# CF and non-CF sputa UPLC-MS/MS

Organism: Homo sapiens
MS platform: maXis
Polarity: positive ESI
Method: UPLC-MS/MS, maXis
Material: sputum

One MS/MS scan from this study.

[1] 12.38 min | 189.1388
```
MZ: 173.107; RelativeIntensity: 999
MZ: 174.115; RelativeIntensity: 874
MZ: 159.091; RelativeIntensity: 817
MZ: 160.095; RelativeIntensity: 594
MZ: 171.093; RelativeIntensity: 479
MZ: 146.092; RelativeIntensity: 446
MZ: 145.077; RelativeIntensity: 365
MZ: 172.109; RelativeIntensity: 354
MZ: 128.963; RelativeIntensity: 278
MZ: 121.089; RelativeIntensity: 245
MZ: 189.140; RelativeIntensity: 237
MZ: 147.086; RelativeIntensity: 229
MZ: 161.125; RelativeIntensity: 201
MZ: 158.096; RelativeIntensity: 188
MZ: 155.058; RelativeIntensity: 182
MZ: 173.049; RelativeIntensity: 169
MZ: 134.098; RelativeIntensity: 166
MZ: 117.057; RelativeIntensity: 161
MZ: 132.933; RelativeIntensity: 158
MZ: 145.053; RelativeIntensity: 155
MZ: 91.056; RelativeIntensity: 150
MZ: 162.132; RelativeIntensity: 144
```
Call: Ion formula probably C12H17N2+. Some main peaks are unassigned, so the spectrum may be mixed.
